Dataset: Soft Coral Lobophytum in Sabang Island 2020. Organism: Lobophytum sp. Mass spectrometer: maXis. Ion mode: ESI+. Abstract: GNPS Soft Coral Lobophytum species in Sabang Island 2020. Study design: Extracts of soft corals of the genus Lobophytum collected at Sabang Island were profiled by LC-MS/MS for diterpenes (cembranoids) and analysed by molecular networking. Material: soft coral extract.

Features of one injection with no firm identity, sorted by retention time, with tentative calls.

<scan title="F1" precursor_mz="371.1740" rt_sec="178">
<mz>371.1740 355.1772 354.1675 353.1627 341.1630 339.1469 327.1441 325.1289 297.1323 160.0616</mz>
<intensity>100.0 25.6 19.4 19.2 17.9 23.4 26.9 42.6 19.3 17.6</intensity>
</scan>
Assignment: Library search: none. No formula scored well. Losses from the precursor: H2O to 353.1627, CH2O to 341.1630, CH4O to 339.1469. Fragments with one fitting formula: 160.0616 C7H6N5+.

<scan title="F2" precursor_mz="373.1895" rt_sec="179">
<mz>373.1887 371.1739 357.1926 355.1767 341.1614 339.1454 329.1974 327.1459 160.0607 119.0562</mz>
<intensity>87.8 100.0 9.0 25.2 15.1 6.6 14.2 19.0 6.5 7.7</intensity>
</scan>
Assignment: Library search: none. Candidate ion formulas, none certain: C22H26N2NaO2+ 0.10. Losses from the precursor: C2H6O to 327.1459. Fragments with one fitting formula: 160.0607 C6H10NO4+.

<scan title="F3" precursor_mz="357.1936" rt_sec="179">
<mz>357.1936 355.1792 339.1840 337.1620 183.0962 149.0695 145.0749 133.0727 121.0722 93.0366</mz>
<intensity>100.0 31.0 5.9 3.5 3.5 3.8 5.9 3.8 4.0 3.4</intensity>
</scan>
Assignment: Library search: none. Candidate ion formulas, none certain: C17H30N2O4P+ 0.30.

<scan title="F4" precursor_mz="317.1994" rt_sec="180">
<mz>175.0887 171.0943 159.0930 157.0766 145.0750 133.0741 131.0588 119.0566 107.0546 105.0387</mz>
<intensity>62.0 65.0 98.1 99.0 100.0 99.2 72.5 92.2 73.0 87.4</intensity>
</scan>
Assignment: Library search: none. No formula scored well.

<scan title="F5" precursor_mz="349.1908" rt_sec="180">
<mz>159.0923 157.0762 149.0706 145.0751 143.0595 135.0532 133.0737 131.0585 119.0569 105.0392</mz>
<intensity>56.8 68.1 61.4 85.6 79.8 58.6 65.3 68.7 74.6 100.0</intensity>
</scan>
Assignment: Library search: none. No formula scored well. Fragments with one fitting formula: 149.0706 C8H9N2O+.

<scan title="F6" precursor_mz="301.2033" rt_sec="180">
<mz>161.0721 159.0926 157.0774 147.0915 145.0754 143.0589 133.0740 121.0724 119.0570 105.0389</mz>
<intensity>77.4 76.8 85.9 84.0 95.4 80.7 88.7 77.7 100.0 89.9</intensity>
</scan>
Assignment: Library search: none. No formula scored well.

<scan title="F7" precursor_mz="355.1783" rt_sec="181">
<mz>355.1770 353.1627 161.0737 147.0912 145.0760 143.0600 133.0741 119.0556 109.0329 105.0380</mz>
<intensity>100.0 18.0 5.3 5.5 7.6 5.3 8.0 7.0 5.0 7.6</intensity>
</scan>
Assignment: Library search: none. No formula scored well. Fragments with one fitting formula: 143.0600 C9H7N2+.

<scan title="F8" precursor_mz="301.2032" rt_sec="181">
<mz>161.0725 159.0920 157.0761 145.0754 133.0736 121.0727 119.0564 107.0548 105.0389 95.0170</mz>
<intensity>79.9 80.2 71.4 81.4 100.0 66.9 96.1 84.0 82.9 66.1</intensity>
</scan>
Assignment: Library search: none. No formula scored well.

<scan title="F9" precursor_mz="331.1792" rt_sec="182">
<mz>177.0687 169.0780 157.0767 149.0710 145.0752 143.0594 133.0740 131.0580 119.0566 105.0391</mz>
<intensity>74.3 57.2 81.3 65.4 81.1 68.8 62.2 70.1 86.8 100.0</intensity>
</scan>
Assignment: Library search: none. No formula scored well.

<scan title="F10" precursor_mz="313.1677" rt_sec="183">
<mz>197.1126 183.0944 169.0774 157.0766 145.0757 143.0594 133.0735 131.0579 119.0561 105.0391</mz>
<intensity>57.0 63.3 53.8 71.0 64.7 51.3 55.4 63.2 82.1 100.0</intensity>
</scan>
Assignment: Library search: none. No formula scored well.

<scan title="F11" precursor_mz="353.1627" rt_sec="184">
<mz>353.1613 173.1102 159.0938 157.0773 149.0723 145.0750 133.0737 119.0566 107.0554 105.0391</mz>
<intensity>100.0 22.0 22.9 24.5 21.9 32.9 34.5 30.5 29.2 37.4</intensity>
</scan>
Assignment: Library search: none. No formula scored well.

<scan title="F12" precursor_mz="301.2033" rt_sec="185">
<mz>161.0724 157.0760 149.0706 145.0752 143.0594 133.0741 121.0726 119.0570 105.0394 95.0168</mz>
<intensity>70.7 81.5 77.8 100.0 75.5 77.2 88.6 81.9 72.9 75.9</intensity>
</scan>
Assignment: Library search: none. No formula scored well. Fragments with one fitting formula: 149.0706 C8H9N2O+.

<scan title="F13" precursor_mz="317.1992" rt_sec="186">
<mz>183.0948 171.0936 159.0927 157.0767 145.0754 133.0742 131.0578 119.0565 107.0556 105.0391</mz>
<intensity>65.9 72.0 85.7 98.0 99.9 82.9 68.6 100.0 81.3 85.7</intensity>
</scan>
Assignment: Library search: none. No formula scored well.

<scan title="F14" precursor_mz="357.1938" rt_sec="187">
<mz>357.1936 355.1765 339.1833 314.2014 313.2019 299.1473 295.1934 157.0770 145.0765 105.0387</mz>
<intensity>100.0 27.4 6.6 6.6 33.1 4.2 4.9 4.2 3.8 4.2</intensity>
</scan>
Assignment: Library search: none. No formula scored well. Losses from the precursor: H2O to 339.1833.

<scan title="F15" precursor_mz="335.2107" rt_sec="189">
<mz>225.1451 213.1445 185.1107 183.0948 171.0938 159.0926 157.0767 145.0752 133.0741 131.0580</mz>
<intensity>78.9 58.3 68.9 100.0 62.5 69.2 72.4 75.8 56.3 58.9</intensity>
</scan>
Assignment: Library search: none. No formula scored well.

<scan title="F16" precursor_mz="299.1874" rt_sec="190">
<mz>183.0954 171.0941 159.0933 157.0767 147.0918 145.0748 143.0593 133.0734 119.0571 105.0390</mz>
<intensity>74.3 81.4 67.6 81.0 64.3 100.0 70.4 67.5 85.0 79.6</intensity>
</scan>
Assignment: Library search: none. No formula scored well.

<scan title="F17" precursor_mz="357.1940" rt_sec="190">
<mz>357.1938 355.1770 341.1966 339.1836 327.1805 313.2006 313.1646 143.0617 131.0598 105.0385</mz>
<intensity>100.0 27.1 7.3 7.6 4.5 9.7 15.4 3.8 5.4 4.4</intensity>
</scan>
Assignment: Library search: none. No formula scored well. Losses from the precursor: H2O to 339.1836.

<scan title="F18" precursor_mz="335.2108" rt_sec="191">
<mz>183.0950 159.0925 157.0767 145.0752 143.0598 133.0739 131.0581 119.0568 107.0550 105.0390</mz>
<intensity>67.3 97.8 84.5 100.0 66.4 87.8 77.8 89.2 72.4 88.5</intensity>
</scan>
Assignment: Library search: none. No formula scored well.

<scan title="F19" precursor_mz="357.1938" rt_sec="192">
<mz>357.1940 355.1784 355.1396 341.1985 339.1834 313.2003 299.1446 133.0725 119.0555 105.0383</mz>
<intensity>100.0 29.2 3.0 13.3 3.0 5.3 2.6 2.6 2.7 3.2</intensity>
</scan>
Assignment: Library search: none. Candidate ion formulas, none certain: C17H30N2O4P+ 0.31. Losses from the precursor: H2O to 339.1834.

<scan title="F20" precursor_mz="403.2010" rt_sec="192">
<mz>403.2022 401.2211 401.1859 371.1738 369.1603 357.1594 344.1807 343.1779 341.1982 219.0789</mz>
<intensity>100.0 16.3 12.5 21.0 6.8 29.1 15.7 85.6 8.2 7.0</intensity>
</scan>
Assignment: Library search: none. No formula scored well. Losses from the precursor: CH4O to 371.1738, C2H6O to 357.1594.

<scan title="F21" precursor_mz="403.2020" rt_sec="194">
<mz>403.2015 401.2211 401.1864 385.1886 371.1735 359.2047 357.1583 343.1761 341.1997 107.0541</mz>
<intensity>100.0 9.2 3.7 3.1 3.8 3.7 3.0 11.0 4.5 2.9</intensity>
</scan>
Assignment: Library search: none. No formula scored well. Losses from the precursor: C2H6O to 357.1583.

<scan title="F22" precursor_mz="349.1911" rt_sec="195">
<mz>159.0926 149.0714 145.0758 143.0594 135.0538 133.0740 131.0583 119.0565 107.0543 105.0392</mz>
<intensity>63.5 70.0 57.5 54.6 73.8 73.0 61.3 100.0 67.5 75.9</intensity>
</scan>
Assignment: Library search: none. No formula scored well.

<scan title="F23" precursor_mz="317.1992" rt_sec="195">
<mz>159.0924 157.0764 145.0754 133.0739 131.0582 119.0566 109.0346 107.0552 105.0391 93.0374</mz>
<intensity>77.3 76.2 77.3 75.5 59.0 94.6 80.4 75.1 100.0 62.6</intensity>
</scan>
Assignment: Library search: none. No formula scored well.

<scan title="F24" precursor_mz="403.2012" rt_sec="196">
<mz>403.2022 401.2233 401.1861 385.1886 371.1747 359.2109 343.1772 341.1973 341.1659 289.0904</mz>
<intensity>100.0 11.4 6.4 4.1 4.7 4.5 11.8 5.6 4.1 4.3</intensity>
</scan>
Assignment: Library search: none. No formula scored well. Losses from the precursor: CH4O to 371.1747, CO2 to 359.2109.

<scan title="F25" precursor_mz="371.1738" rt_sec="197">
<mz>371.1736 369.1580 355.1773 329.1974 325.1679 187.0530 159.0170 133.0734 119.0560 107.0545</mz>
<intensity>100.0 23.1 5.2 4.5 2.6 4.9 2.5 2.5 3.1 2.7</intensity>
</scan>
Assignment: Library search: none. No formula scored well. Losses from the precursor: CH2O2 to 325.1679.

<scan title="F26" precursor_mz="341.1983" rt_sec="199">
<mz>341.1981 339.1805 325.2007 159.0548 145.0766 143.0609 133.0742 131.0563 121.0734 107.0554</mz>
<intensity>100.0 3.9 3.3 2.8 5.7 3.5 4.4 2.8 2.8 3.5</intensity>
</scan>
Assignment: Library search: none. No formula scored well.

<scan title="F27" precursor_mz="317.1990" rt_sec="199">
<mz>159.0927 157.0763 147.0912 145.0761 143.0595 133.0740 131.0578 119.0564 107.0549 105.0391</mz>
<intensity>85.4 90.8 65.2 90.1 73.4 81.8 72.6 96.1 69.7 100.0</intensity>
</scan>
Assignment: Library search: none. No formula scored well.

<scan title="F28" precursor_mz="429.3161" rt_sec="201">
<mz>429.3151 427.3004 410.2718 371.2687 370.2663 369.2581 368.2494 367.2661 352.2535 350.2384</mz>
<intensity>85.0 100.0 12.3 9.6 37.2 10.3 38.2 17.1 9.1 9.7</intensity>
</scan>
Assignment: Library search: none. Candidate ion formulas, none certain: C31H41O+ 0.59.

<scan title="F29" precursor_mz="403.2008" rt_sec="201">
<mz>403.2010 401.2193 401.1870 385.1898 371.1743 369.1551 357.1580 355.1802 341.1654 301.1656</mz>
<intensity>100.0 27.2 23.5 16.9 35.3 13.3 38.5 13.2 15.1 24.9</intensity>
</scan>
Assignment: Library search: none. No formula scored well. Losses from the precursor: H2O to 385.1898, CH4O to 371.1743, C2H6O to 357.1580.

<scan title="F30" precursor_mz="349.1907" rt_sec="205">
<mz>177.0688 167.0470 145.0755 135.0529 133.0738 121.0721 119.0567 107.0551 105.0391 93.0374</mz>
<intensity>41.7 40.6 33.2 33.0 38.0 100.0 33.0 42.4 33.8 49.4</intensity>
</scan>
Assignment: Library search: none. No formula scored well.

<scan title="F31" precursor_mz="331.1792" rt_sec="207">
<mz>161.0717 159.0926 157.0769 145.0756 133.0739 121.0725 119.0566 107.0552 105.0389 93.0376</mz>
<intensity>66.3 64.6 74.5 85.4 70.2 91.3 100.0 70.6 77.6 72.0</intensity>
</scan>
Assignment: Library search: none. No formula scored well.

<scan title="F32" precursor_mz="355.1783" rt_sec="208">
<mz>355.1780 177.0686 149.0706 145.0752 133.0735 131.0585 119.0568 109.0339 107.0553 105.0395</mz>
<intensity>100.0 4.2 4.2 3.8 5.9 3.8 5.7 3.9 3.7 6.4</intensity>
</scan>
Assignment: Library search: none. No formula scored well. Fragments with one fitting formula: 149.0706 C8H9N2O+.

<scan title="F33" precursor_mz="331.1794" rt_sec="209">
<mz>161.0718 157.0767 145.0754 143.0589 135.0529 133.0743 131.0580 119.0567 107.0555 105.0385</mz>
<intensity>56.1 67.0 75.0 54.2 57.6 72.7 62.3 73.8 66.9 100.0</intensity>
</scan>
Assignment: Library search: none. No formula scored well.

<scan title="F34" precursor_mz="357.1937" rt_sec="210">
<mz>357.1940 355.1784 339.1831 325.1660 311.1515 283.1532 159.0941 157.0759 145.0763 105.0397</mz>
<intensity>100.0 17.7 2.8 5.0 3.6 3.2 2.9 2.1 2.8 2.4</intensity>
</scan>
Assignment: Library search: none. Candidate ion formulas, none certain: C17H30N2O4P+ 0.29. Losses from the precursor: H2O to 339.1831, CH4O to 325.1660, C2H6O to 311.1515.
